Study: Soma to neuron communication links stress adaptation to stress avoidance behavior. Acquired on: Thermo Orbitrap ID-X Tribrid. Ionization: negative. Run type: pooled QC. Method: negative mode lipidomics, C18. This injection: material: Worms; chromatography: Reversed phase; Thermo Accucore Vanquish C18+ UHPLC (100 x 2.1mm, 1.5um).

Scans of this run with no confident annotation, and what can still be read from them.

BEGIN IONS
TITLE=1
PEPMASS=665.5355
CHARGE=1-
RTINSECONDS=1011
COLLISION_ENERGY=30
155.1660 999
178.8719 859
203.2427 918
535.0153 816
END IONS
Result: Reads as inorganic or metal-containing ion. A better scan would help confirm this. (p = 0.78)

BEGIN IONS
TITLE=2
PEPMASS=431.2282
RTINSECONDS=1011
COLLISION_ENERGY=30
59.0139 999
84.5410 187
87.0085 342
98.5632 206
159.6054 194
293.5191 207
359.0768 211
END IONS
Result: Best ion formula, uncertain: C21H35O9-. (p = 0.85).
Fragment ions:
  87.0085 C3H3O3-
  59.0139 C2H3O2-

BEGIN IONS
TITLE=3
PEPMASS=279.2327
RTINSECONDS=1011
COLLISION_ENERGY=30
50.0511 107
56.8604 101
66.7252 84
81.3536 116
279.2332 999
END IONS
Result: Best ion formula, uncertain: C18H31O2-. A better scan would help confirm this.

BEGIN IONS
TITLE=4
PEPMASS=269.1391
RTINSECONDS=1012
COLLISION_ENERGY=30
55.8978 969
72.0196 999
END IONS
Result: Ion formula C14H21O5-; adduct and structure open. A better scan would help confirm this. The spectrum may be mixed.

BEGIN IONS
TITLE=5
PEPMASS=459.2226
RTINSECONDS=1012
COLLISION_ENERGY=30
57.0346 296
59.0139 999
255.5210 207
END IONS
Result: Best ion formula, uncertain: C22H35O10-. Another ion of the same compound would help confirm this. (p = 0.75) The spectrum may be mixed.
Fragment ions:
  59.0139 C2H3O2-
  57.0346 C3H5O-

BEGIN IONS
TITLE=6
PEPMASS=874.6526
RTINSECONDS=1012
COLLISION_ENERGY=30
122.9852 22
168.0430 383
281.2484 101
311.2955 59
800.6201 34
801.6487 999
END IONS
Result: Ion formula C48H93NO10P-; adduct and structure open.

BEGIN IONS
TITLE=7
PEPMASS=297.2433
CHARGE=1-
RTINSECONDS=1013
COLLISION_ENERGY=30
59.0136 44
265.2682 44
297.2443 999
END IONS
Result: Best ion formula, uncertain: C18H33O3-. A better scan would help confirm this.

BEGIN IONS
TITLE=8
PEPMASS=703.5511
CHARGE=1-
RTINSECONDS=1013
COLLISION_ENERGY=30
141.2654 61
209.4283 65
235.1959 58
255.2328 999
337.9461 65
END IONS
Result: Best ion formula, uncertain: C43H75O7-. (p = 0.74).
Fragment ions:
  255.2328 C16H31O2-
Possible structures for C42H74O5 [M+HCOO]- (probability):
  (2-hexadecanoyloxy-3-phenylmethoxypropyl) hexadecanoate, CCCCCCCCCCCCCCCC(=O)OCC(COCc1ccccc1)OC(=O)CCCCCCCCCCCCCCC, p=0.08
  CCCCCCCCCCCCCCCC(=O)OC1CCC2(C)C(CCC3C2CC(O)C2(C)C(C(C)CCC(=O)OCC)CCC32)C1 (in silico), p=0.03
  not listed, p=0.89

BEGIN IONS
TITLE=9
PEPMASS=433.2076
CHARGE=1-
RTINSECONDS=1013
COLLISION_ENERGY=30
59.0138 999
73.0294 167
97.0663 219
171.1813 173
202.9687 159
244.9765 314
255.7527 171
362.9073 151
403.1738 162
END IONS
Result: Best ion formula, uncertain: C20H33O10-. A better scan would help confirm this. (p = 0.83) The spectrum may be mixed.
Fragment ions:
  97.0663 C6H9O-
  73.0294 C3H5O2-
  59.0138 C2H3O2-

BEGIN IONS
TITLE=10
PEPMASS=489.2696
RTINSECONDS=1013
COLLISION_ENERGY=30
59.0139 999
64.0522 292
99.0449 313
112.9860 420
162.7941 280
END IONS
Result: Best ion formula, uncertain: C24H41O10-. Another ion of the same compound would help confirm this. (p = 0.67) The spectrum may be mixed.
Fragment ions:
  99.0449 C5H7O2-
  59.0139 C2H3O2-

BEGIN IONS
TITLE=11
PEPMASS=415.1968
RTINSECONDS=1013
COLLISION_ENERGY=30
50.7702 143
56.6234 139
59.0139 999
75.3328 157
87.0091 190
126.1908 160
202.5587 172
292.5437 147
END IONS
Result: Ion formula C20H31O9-; adduct and structure open. (p = 0.96) The spectrum may be mixed.
Fragment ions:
  87.0091 C3H3O3-
  59.0139 C2H3O2-

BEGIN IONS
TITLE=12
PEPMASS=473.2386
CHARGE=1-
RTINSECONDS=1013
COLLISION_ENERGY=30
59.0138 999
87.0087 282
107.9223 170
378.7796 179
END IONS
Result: Best ion formula, uncertain: C23H37O10-. Another ion of the same compound would help confirm this. (p = 0.83) The spectrum may be mixed.
Fragment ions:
  87.0087 C3H3O3-
  59.0138 C2H3O2-

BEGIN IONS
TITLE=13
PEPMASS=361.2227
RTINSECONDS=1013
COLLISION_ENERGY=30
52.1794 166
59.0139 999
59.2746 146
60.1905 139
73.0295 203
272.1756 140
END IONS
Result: Ion formula C18H33O7-; adduct and structure open. (p = 0.90) The spectrum may be mixed.
Fragment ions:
  73.0295 C3H5O2-
  59.0139 C2H3O2-

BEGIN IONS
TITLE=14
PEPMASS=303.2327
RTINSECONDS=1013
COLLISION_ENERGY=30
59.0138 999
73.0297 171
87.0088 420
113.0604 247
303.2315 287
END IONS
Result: Best ion formula, uncertain: C20H31O2-. Possibly formed in the source. (p = 0.89) The spectrum may be mixed.
Fragment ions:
  303.2315 C20H31O2- precursor
  113.0604 C6H9O2-
  73.0297 C3H5O2-
  59.0138 C2H3O2-

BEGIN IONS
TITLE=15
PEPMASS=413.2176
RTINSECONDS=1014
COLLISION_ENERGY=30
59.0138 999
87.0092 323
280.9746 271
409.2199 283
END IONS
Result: Best ion formula, uncertain: C21H33O8-. (p = 0.72) The spectrum may be mixed.
Fragment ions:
  87.0092 C3H3O3-
  59.0138 C2H3O2-

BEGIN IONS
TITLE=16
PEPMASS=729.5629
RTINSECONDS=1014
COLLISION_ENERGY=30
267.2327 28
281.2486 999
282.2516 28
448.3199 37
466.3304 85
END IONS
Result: Probably PE O-36:2, C41H80NO7P, as [M-H]-. The selected precursor is its M+1 isotope peak. (p = 0.79)

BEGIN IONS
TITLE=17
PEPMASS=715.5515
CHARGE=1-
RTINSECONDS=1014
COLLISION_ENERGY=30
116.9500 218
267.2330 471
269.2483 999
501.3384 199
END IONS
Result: Best ion formula, uncertain: C44H75O7-. (p = 0.52).
Fragment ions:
  269.2483 C17H33O2-
  267.2330 C17H31O2-

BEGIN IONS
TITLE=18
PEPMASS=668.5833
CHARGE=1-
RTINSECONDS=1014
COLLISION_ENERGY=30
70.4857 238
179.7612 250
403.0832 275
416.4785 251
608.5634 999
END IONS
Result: Best ion formula, uncertain: C40H78NO6-.

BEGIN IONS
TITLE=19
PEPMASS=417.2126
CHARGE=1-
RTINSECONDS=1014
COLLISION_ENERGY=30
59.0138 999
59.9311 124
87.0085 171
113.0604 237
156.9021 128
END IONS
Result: Best ion formula, uncertain: C20H33O9-. (p = 0.72) The spectrum may be mixed.
Fragment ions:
  113.0604 C6H9O2-
  87.0085 C3H3O3-
  59.0138 C2H3O2-

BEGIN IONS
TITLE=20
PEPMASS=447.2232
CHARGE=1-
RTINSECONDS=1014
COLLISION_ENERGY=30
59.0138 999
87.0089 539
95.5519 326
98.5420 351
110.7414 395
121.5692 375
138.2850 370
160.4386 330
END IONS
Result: Best ion formula, uncertain: C21H35O10-. Much of the strong signal is not assigned to this ion.

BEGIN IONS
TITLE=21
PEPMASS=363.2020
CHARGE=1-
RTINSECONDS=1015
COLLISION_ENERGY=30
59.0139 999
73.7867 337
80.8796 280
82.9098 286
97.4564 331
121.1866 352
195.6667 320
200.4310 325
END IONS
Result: Best ion formula, uncertain: C17H31O8-. Much of the strong signal is not assigned to this ion. The spectrum may be mixed.

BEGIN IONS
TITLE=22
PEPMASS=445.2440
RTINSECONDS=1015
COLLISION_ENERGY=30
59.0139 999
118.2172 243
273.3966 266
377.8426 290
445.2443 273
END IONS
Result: Ion formula C22H37O9-; adduct and structure open. A better scan would help confirm this. (p = 0.91) The spectrum may be mixed.
Fragment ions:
  445.2443 C22H37O9- precursor
  59.0139 C2H3O2-

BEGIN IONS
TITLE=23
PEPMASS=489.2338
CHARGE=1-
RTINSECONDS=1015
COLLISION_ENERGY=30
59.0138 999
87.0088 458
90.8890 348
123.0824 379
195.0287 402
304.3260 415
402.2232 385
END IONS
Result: Best ion formula, uncertain: C23H37O11-. Another ion of the same compound would help confirm this. (p = 0.71) The spectrum may be mixed.
Fragment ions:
  123.0824 C8H11O-
  87.0088 C3H3O3-
  59.0138 C2H3O2-

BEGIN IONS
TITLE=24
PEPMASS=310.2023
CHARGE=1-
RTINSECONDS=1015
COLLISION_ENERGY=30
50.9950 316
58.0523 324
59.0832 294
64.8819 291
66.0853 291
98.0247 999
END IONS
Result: Best ion formula, uncertain: C17H28NO4-. A better scan would help confirm this. Much of the strong signal is not assigned to this ion.

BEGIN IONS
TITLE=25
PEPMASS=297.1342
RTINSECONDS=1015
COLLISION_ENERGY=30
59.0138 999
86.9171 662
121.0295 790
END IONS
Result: Best ion formula, uncertain: C15H21O6-. (p = 0.72) The spectrum may be mixed.
Fragment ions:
  121.0295 C7H5O2-
  59.0138 C2H3O2-
